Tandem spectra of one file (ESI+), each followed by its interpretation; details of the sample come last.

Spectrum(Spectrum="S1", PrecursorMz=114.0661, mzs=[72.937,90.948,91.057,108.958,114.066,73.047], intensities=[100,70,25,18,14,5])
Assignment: Ion formula probably C4H8N3O+. This spectrum alone may not be enough to confirm it. Much of the strong signal is not assigned to this ion. Observed at 8.1 min.

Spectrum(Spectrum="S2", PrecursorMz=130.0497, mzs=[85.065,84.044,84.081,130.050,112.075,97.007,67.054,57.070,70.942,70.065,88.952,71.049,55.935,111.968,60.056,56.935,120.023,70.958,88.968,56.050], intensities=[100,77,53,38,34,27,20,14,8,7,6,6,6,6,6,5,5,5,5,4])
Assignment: Ion formula probably C5H8NO3+. Much of the strong signal is not assigned to this ion. Observed at 8.1 min.

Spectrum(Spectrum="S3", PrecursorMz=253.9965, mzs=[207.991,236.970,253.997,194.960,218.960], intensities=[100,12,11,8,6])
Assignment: Mass differences fit NH3 to 236.970, CH2O2 to 207.991. Tentative formulas, best first: C8H10KNO4P+ (55% of fragment height); C3H10N3NaO5PS+ (76% of fragment height). If right, neutral C8H10NO4P, [M+K]+. Under C8H10KNO4P+: peaks explained: 218.960 C8H5KO3P+, 194.960 C6H5KO3P+. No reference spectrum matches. Observed at 8.1 min.

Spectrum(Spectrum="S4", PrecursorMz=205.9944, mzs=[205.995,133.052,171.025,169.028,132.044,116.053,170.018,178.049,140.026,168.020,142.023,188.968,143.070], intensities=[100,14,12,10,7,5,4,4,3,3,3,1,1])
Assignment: Composition C8H8Cl2NO+; not identified further. The selected precursor is its M+2 isotope peak. Observed at 8.2 min.

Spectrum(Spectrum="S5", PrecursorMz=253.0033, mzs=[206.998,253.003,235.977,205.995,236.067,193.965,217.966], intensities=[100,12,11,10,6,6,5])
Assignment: Mass differences fit NH3 to 235.977, CH2O2 to 206.998. No confident formula. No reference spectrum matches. Observed at 8.2 min.

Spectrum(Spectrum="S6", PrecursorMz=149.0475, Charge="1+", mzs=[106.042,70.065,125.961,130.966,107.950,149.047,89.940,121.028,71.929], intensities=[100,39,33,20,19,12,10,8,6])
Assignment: Mass differences fit HNCO to 106.042. Small ions: 70.065 C4H8N+. No confident formula. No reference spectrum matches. Observed at 8.2 min.

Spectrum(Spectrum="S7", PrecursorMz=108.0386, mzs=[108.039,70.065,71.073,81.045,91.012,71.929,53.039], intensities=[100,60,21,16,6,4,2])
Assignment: No confident formula. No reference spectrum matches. Observed at 8.2 min.

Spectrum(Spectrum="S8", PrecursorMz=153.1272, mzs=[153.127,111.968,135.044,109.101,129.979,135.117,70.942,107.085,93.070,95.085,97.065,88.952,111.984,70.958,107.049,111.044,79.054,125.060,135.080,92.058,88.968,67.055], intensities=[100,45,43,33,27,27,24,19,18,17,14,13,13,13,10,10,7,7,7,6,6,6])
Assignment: Composition C10H17O+; not identified further. Observed at 8.2 min.

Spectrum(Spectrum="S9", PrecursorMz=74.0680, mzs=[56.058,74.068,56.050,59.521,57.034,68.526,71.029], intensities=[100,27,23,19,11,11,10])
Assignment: Composition C4H9O+; not identified further. The selected precursor is its M+1 isotope peak. Observed at 8.2 min.

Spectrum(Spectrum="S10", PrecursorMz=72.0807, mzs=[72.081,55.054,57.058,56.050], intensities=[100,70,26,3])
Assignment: Ion C4H10N+, likely [M+H]+ of C4H9N; structure open. (p = 0.92). Observed at 8.2 min.
Peak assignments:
  55.054: C4H7+
  56.050: C3H6N+
  72.081: precursor
Candidates, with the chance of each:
  Pyrrolidine, C1CCNC1 as [M+H]+, p=0.19
  1-amino-2-methylpropan-2-ol, CC(C)(O)CN as [M+H-H2O]+, p=0.05
  something else, p=0.76

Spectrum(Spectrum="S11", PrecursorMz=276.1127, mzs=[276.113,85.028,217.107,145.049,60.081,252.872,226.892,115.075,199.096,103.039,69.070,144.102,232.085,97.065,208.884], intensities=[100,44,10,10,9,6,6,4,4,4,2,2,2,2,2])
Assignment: Small ions: 144.102 C7H14NO2+, 85.028 C4H5O2+, 69.070 C5H9+, 60.081 C3H10N+. No confident formula. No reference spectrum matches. Observed at 8.2 min.

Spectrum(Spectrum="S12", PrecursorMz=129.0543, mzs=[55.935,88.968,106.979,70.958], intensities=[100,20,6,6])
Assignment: Ion formula probably C6H9O3+. Much of the strong signal is not assigned to this ion. Observed at 8.2 min.

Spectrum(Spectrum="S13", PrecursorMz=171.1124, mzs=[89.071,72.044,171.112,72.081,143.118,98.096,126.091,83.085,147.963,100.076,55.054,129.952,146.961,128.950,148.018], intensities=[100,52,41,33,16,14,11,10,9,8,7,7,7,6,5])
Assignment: Ion C8H15N2O2+, likely [M+H]+ of C8H14N2O2; structure open. Likely class: Carboxylic acids and derivatives. (p = 0.85). Observed at 8.2 min.
Peak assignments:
  55.054: C4H7+
  72.044: C3H6NO+
  72.081: C4H10N+
  83.085: C6H11+
  89.071: C3H9N2O+
  98.096: C6H12N+
  100.076: C5H10NO+
  126.091: C7H12NO+
  143.118: C7H15N2O+
  171.112: precursor
Candidates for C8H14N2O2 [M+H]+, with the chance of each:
  2-methyl-5-propan-2-yl-2,5-dihydropyrazine-3,6-diol, CC1N=C(O)C(C(C)C)N=C1O, p=0.18
  something else, p=0.82

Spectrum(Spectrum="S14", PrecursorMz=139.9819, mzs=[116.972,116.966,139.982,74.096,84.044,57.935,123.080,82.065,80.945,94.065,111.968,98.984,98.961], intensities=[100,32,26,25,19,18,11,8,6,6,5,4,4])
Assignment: Reads as inorganic or metal-containing ion. (p = 0.80). Observed at 8.2 min.

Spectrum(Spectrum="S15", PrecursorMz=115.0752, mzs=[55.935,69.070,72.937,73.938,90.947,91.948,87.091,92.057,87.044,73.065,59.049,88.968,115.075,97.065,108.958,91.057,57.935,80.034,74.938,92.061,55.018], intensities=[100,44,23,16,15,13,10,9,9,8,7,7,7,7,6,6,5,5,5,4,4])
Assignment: Ion C6H11O2+, likely [M+H]+ of C6H10O2; structure open. Much of the strong signal is not assigned to this ion. Observed at 8.2 min.

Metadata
Species: Homo sapiens
Material: plasma
Method: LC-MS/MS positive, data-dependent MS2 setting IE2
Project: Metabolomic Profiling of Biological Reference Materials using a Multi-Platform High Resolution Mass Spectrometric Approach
